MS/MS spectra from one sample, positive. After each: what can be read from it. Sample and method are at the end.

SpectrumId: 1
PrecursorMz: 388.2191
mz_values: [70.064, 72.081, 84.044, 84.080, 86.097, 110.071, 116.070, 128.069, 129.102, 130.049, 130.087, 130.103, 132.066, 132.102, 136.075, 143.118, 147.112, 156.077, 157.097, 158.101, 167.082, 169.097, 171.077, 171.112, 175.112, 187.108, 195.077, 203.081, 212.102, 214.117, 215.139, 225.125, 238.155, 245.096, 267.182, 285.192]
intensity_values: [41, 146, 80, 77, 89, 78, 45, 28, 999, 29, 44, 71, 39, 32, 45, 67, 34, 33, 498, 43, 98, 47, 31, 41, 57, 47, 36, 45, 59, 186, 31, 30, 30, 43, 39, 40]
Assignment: C16H30N5O6+; most likely C16H29N5O6 as [M+H]+. No structure assigned. Likely class: Polypeptides. Confidence 0.89. tR 176 s.
Fragment ions: 214.117: C9H16N3O3+; 212.102: C9H14N3O3+; 203.081: C11H11N2O2+; 187.108: C8H15N2O3+; 175.112: C12H15O+; 171.112: C8H15N2O2+; 169.097: C8H13N2O2+; 167.082: C8H11N2O2+; 157.097: C7H13N2O2+; 143.118: C7H15N2O+; 136.075: C8H10NO+; 130.087: C6H12NO2+; 129.102: C6H13N2O+; 116.070: C5H10NO2+; 110.071: C5H8N3+; 86.097: C5H12N+; 84.080: C5H10N+; 84.044: C4H6NO+; 72.081: C4H10N+; 70.064: C4H8N+

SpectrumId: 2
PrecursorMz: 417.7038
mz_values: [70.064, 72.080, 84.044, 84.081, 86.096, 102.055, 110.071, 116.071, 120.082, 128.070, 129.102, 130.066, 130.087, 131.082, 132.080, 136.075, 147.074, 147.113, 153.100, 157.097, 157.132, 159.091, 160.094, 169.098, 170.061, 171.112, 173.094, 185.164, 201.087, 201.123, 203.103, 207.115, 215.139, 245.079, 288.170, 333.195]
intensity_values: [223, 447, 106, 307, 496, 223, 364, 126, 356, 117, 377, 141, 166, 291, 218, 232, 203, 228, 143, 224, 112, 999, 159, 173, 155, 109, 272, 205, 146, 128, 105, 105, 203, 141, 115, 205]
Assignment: By mass alone: 116.071 C5H10NO2+, 102.055 C4H8NO2+, 86.096 C5H12N+, 84.081 C5H10N+, 72.080 C4H10N+, 70.064 C4H8N+. Commonly read as 86.096 (leucine or isoleucine immonium), 84.081 (lysine or pipecolate immonium), 70.064 (proline immonium), though other structures fit. tR 193 s.

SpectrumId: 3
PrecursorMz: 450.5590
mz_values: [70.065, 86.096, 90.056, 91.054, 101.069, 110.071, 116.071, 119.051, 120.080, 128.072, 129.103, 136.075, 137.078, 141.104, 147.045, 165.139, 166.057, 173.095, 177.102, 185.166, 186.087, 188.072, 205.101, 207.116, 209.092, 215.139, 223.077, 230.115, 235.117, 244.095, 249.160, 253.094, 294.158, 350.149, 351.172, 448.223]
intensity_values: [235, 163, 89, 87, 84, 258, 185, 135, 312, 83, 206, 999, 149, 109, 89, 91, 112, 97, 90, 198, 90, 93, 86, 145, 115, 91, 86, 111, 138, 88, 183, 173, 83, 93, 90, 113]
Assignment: By mass alone: 165.139 C10H17N2+, 128.072 C6H10NO2+, 116.071 C5H10NO2+, 101.069 C4H9N2O+, 90.056 C3H8NO2+, 86.096 C5H12N+, 70.065 C4H8N+. Commonly read as 86.096 (leucine or isoleucine immonium), 70.065 (proline immonium), though other structures fit. tR 199 s.

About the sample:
Sample origin: Acinonyx jubatus
Acquired on: maXis
Treatment: original diet (Special Beef)
Material: feces
Method: C18 positive ESI maXis
Health: unhealthy
Dataset: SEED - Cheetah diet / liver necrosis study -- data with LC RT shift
